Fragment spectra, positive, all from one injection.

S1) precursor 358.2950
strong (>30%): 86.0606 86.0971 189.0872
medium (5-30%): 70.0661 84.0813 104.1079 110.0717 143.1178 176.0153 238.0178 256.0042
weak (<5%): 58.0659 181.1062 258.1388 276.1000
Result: Tentative composition C20H40NO4+. The call may need more than this one scan. Elutes at 42 s.

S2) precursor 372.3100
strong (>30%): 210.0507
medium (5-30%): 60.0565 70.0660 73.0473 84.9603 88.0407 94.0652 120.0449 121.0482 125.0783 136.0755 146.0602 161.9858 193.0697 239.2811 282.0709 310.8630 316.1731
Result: Tentative composition C21H42NO4+. This scan alone may not settle the call. Some main peaks are unassigned, so the spectrum may be mixed. Elutes at 44 s.

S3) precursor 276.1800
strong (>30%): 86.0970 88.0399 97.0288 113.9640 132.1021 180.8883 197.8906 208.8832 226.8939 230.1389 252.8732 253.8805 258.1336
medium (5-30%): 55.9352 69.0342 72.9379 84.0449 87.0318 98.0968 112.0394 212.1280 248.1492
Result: Likely inorganic or metal-containing ion. This scan alone may not settle the call. Elutes at 44 s.

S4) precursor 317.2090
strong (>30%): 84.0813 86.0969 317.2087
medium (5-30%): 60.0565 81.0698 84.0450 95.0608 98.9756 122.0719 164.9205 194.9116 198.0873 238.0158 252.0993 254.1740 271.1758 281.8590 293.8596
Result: Tentative composition C15H29N2O5+. This scan alone may not settle the call. Elutes at 43 s.
Assigned peaks: 317.2087 = precursor | 254.1740 = C14H24NO3+ (loss of CH5NO2) | 95.0608 = C5H7N2+ | 86.0969 = C5H12N+ | 84.0813 = C5H10N+ | 84.0450 = C4H6NO+ | 81.0698 = C6H9+
Structure candidates for C15H28N2O5 [M+H]+, most likely first: 9-[[(5S)-5-amino-5-carboxypentyl]amino]-9-oxononanoic acid, NC(CCCCNC(=O)CCCCCCCC(=O)O)C(=O)O (0.25) | 9-[[(1S)-5-amino-1-carboxypentyl]amino]-9-oxononanoic acid, NCCCCC(NC(=O)CCCCCCCC(=O)O)C(=O)O (in silico) (0.06) | something else (0.69)

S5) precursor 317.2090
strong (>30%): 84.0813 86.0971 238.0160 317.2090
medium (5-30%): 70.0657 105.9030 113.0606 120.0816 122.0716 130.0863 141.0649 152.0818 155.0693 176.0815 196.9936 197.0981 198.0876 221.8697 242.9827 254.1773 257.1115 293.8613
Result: Tentative composition C15H29N2O5+. This scan alone may not settle the call. Elutes at 42 s.
Assigned peaks: 317.2090 = precursor | 254.1773 = C14H24NO3+ (loss of CH5NO2) | 155.0693 = C8H11O3+ | 141.0649 = C6H9N2O2+ | 130.0863 = C6H12NO2+ | 120.0816 = C8H10N+ | 113.0606 = C6H9O2+ | 86.0971 = C5H12N+ | 84.0813 = C5H10N+ | 70.0657 = C4H8N+
Structure candidates for C15H28N2O5 [M+H]+, most likely first: 9-[[(5S)-5-amino-5-carboxypentyl]amino]-9-oxononanoic acid, NC(CCCCNC(=O)CCCCCCCC(=O)O)C(=O)O (0.25) | 9-[[(1S)-5-amino-1-carboxypentyl]amino]-9-oxononanoic acid, NCCCCC(NC(=O)CCCCCCCC(=O)O)C(=O)O (in silico) (0.06) | something else (0.69)

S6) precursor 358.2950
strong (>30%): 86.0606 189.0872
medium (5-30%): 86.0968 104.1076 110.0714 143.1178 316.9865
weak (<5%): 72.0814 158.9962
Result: Small ions: 104.1076 C5H14NO+, 86.0968 C5H12N+, 86.0606 C4H8NO+. Often a marker: 86.0968 (leucine or isoleucine immonium); isomers are possible. Elutes at 44 s.

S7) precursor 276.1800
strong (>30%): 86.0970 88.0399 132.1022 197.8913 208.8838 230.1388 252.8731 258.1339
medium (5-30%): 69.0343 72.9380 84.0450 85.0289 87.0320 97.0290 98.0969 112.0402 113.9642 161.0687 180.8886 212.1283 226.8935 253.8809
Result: Likely inorganic or metal-containing ion. This scan alone may not settle the call. Elutes at 43 s.

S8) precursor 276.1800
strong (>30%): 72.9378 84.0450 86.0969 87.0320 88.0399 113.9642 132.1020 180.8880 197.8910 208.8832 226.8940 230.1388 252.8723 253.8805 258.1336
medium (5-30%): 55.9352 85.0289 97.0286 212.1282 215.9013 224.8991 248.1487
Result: Likely inorganic or metal-containing ion. This scan alone may not settle the call. Elutes at 46 s.

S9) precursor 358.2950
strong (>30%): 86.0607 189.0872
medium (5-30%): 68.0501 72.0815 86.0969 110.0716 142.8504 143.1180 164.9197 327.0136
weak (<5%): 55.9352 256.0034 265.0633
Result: Small ions: 86.0969 C5H12N+, 86.0607 C4H8NO+, 72.0815 C4H10N+, 68.0501 C4H6N+. Often a marker: 86.0969 (leucine or isoleucine immonium); isomers are possible. Elutes at 46 s.

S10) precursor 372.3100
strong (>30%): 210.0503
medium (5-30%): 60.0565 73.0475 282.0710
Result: Tentative composition C21H42NO4+. This scan alone may not settle the call. Some main peaks are unassigned, so the spectrum may be mixed. Elutes at 42 s.

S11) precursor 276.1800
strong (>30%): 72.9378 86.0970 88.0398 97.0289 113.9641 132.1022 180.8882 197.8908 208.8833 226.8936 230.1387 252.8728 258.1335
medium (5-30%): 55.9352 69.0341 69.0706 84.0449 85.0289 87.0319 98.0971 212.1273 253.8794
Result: Likely inorganic or metal-containing ion. This scan alone may not settle the call. Elutes at 45 s.

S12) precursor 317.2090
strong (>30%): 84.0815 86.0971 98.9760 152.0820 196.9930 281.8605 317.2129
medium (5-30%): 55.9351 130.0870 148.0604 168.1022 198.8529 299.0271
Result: Tentative composition C15H29N2O5+. This scan alone may not settle the call. Elutes at 47 s.
Assigned peaks: 168.1022 = C9H14NO2+ | 148.0604 = C5H10NO4+ | 130.0870 = C6H12NO2+ | 86.0971 = C5H12N+ | 84.0815 = C5H10N+
Structure candidates for C15H28N2O5 [M+H]+, most likely first: 9-[[(5S)-5-amino-5-carboxypentyl]amino]-9-oxononanoic acid, NC(CCCCNC(=O)CCCCCCCC(=O)O)C(=O)O (0.25) | 9-[[(1S)-5-amino-1-carboxypentyl]amino]-9-oxononanoic acid, NCCCCC(NC(=O)CCCCCCCC(=O)O)C(=O)O (in silico) (0.06) | something else (0.69)

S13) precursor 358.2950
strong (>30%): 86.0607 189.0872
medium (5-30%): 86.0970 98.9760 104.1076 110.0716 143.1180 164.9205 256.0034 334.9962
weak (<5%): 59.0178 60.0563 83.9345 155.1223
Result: Small ions: 104.1076 C5H14NO+, 86.0970 C5H12N+, 86.0607 C4H8NO+. Often a marker: 86.0970 (leucine or isoleucine immonium); isomers are possible. Elutes at 45 s.

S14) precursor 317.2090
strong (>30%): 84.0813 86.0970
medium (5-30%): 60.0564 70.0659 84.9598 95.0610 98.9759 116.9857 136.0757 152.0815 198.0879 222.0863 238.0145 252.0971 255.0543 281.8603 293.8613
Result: Tentative composition C15H29N2O5+. This scan alone may not settle the call. Elutes at 45 s.
Assigned peaks: 136.0757 = C8H10NO+ | 95.0610 = C5H7N2+ | 86.0970 = C5H12N+ | 84.0813 = C5H10N+ | 70.0659 = C4H8N+
Structure candidates for C15H28N2O5 [M+H]+, most likely first: 9-[[(5S)-5-amino-5-carboxypentyl]amino]-9-oxononanoic acid, NC(CCCCNC(=O)CCCCCCCC(=O)O)C(=O)O (0.25) | 9-[[(1S)-5-amino-1-carboxypentyl]amino]-9-oxononanoic acid, NCCCCC(NC(=O)CCCCCCCC(=O)O)C(=O)O (in silico) (0.06) | something else (0.69)

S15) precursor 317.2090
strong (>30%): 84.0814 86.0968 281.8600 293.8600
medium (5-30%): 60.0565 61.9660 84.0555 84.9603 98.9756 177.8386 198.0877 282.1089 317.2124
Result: Tentative composition C15H29N2O5+. This scan alone may not settle the call. Elutes at 46 s.
Assigned peaks: 86.0968 = C5H12N+ | 84.0814 = C5H10N+
Structure candidates for C15H28N2O5 [M+H]+, most likely first: 9-[[(5S)-5-amino-5-carboxypentyl]amino]-9-oxononanoic acid, NC(CCCCNC(=O)CCCCCCCC(=O)O)C(=O)O (0.25) | 9-[[(1S)-5-amino-1-carboxypentyl]amino]-9-oxononanoic acid, NCCCCC(NC(=O)CCCCCCCC(=O)O)C(=O)O (in silico) (0.06) | something else (0.69)

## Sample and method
Organism: Papio
MS platform: Q Exactive
Preparation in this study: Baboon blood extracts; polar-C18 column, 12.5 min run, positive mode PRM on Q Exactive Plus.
Material: blood
Method: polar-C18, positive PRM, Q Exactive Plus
Project: Massive UTEP BB Pos PRM 04192019
